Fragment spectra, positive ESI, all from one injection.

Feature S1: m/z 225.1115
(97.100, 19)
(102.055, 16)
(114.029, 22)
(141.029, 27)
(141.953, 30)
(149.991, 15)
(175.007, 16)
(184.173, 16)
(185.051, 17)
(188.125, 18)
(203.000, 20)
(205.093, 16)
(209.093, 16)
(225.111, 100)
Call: Fragments with one fitting formula: 102.055 C4H8NO2+, 97.100 C7H13+. No confident formula. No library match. Elutes at 56 s.

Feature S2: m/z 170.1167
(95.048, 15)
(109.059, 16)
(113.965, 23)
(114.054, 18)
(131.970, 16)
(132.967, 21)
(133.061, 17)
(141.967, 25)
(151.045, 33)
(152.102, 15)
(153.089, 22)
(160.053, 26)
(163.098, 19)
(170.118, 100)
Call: Ion formula probably C9H16NO2+. This ion alone may not settle the call. Elutes at 60 s.

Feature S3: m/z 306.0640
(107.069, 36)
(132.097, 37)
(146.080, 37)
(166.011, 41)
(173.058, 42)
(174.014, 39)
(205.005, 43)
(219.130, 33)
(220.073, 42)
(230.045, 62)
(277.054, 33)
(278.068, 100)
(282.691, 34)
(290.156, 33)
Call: Precursor loses CO to 278.068. Fragments with one fitting formula: 146.080 C6H12NO3+, 107.069 C4H11O3+. Ranked ion formulas (unconfirmed): C11H16NO7S+ (score 0.10, explains 62%). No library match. Elutes at 70 s.

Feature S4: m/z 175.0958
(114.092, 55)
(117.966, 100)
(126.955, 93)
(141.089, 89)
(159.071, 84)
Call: Ion formula probably C8H15O4+. May be an in-source fragment. Some main peaks are unassigned, so the spectrum may be mixed. Elutes at 82 s.

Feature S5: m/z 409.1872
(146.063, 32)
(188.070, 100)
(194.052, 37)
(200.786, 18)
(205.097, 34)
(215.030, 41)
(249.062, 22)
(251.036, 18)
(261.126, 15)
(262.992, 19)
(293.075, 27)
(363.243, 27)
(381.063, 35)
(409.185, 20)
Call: Ion formula probably C22H25N4O4+. Some main peaks are unassigned, so the spectrum may be mixed. Elutes at 92 s.

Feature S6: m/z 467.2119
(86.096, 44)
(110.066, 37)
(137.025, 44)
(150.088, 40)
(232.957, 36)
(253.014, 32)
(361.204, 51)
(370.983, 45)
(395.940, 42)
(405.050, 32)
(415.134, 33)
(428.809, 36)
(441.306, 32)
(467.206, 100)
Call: Fragments with one fitting formula: 86.096 C5H12N+. Commonly read as 86.096 (leucine or isoleucine immonium), though other structures fit. No confident formula. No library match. Elutes at 115 s.

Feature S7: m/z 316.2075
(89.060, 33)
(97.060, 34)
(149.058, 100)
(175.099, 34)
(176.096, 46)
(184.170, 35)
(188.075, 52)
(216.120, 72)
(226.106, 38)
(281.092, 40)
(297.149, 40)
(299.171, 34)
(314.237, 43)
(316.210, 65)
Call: Fragments with one fitting formula: 89.060 C4H9O2+. Commonly read as 89.060 (polyethylene glycol unit), though other structures fit. No confident formula. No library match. Elutes at 127 s.

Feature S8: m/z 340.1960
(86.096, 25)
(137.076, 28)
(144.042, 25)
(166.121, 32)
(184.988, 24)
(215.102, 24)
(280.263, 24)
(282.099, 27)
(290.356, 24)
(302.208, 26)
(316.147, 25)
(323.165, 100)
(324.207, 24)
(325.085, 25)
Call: Fragments with one fitting formula: 86.096 C5H12N+. Commonly read as 86.096 (leucine or isoleucine immonium), though other structures fit. No confident formula. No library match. Elutes at 129 s.

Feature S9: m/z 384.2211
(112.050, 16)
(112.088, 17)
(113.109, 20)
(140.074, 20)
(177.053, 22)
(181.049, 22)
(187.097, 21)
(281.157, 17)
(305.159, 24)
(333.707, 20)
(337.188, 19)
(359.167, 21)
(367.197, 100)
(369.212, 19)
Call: Ranked ion formulas (unconfirmed): C20H34NO4S+ (score 0.63, explains 62%); C16H34NO9+ (score 0.34, explains 63%). Assuming C20H34NO4S+: fragments: 367.197 C20H31O4S+, 305.159 C18H25O2S+, 281.157 C16H25O2S+, 187.097 C9H15O4+, 181.049 C9H9O4+, 177.053 C10H9O3+. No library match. Elutes at 129 s.

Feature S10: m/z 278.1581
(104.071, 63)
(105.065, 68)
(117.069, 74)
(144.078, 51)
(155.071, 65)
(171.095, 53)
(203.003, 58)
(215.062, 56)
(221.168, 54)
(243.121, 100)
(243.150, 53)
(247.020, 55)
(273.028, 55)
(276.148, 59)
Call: Precursor loses H2O + NH3 to 243.121. Fragments with one fitting formula: 105.065 C3H9N2O2+, 104.071 C4H10NO2+. No confident formula. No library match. Elutes at 140 s.

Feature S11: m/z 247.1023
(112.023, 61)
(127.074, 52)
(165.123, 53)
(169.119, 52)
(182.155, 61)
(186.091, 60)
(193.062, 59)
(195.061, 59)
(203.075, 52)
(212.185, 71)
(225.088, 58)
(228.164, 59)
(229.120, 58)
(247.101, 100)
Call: No confident formula. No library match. Elutes at 157 s.

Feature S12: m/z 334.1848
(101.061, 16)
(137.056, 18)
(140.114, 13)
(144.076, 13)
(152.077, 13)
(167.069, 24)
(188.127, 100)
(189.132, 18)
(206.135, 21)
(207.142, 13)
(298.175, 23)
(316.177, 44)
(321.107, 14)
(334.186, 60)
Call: Precursor loses C6H10O4 to 188.127. Fragments with one fitting formula: 101.061 C5H9O2+. No confident formula. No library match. Elutes at 174 s.

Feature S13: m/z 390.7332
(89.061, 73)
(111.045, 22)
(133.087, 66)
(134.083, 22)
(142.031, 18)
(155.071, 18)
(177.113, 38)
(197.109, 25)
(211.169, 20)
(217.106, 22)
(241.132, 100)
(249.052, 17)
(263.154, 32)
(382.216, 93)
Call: Fragments with one fitting formula: 111.045 C6H7O2+, 89.061 C4H9O2+. Commonly read as 89.061 (polyethylene glycol unit), though other structures fit. No confident formula. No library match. Elutes at 193 s.

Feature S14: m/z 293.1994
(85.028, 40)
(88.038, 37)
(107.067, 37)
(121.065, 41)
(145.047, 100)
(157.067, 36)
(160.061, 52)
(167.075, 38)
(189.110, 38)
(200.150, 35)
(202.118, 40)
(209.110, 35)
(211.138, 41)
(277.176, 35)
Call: Fragments with one fitting formula: 88.038 C3H6NO2+. No confident formula. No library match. Elutes at 239 s.

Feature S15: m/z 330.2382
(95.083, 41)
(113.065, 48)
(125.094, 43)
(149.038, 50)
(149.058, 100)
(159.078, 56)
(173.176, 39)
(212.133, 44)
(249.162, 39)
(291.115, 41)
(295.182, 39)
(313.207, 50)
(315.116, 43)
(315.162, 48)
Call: Fragments with one fitting formula: 173.176 C8H21N4+. No confident formula. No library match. Elutes at 264 s.

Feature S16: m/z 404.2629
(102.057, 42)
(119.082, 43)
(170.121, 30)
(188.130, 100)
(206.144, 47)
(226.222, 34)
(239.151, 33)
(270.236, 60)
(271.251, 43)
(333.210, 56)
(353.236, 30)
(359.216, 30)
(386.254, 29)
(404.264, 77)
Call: Precursor loses H2O to 386.254. No confident formula. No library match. Elutes at 287 s.

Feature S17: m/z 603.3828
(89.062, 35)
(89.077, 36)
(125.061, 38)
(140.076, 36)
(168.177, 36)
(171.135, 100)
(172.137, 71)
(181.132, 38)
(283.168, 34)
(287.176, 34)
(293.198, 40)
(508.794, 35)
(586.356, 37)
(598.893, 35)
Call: Precursor loses NH3 to 586.356. Fragments with one fitting formula: 125.061 C7H9O2+. No confident formula. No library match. Elutes at 295 s.

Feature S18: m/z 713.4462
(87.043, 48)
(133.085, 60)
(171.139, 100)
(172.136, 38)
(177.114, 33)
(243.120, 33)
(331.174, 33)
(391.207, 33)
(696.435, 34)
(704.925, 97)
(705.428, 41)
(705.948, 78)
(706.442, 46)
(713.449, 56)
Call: Fragments with one fitting formula: 171.139 C10H19O2+, 87.043 C4H7O2+. No confident formula. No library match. Elutes at 299 s.

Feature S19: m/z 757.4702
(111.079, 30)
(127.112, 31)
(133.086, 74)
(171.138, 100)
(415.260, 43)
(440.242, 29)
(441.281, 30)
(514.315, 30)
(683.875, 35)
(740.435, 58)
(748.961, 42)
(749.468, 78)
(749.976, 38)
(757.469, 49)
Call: No confident formula. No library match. Elutes at 300 s.

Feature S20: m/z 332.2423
(124.082, 5)
(146.104, 5)
(149.059, 8) C9H9O2+
(170.115, 12)
(171.119, 6)
(172.121, 5)
(188.127, 100) C9H18NO3+
(189.133, 8)
(189.159, 6)
(201.079, 7)
(206.140, 23) C9H20NO4+
(279.234, 6)
(316.137, 6)
(332.242, 33) C17H34NO5+ precursor
Call: Ion C17H34NO5+, likely [M+H]+ of C17H33NO5; structure open. Class: Fatty Acyls. A better scan would help confirm this. Elutes at 302 s.
Structure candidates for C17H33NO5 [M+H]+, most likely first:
CCCCCCCC(=O)OCCCNC(=O)C(O)C(C)(C)CO (in silico), p=0.15
none of these, p=0.85

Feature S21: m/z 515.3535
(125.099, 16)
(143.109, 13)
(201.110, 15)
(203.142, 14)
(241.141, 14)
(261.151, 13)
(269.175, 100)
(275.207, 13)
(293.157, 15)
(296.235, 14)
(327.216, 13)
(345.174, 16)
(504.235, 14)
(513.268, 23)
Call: Ion formula C26H52NaO8+; adduct and structure open. This ion alone may not settle the call. Elutes at 316 s.

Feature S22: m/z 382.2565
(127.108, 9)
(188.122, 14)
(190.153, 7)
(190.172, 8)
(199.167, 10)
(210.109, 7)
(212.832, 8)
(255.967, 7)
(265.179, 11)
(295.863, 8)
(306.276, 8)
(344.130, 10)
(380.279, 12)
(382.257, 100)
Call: Ion formula probably C19H37NNaO5+. This ion alone may not settle the call. Elutes at 344 s.

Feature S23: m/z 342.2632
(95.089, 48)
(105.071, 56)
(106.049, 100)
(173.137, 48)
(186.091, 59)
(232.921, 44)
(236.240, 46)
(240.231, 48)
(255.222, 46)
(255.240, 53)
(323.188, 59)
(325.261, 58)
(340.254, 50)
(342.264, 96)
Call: Ion formula probably C19H36NO4+. Some main peaks are unassigned, so the spectrum may be mixed. Elutes at 344 s.

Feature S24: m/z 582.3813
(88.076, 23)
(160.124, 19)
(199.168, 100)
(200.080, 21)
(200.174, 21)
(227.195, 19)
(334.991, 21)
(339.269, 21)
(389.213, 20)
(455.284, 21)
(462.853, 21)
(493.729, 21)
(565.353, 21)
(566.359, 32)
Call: Precursor loses NH3 to 565.353. Fragments with one fitting formula: 88.076 C4H10NO+. No confident formula. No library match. Elutes at 346 s.

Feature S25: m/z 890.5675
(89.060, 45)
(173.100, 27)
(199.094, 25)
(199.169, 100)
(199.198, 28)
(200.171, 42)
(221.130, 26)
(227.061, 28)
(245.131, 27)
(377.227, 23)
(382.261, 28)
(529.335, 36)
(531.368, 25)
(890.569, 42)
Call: Fragments with one fitting formula: 89.060 C4H9O2+. Commonly read as 89.060 (polyethylene glycol unit), though other structures fit. No confident formula. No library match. Elutes at 349 s.

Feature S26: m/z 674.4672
(89.058, 4)
(133.084, 12)
(134.087, 4)
(165.911, 3)
(175.101, 5)
(199.170, 100) C12H23O2+ from *CCOC(=O)CCCCCCCCC
(200.173, 15)
(200.199, 4)
(243.200, 4)
(317.265, 5)
(331.251, 3)
(382.258, 5)
(657.440, 7) C32H65O13+ (NH3 lost)
(674.468, 70) C32H68NO13+ precursor
Call: Likely CCCCCCCCCC(=O)OCCOCCOCCOCCOCCOCCOCCOCCOCCOCCOCCO (C32H64O13, [M+NH4]+). Class: Fatty Acyls. Elutes at 349 s.
Structure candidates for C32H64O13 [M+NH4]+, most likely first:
CCCCCCCCCC(=O)OCCOCCOCCOCCOCCOCCOCCOCCOCCOCCOCCO, p=0.73
none of these, p=0.27

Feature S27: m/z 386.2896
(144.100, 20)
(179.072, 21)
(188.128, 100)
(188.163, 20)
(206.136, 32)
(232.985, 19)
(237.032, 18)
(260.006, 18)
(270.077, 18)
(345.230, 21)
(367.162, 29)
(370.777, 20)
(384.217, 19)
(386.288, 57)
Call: No confident formula. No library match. Elutes at 364 s.

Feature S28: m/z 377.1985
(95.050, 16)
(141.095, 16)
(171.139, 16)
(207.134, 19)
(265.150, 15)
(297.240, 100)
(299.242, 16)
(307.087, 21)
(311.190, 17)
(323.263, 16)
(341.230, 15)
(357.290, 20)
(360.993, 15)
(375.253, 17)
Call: Precursor loses SO3 to 297.240. Fragments with one fitting formula: 171.139 C10H19O2+, 95.050 C6H7O+. No confident formula. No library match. Elutes at 373 s.

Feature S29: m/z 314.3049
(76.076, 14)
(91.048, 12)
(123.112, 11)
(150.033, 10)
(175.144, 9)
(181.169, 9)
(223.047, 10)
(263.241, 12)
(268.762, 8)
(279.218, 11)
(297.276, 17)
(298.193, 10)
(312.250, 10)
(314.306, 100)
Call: Ion formula probably C19H40NO2+. Elutes at 384 s.

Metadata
Sample origin: Homo sapiens
MS platform: maXis
Time: week 9
Material: skin swab, Face
Clinical group: healthy
Method: C18 positive ESI, maXis Q-TOF
Treatment: personal products resumed
Title: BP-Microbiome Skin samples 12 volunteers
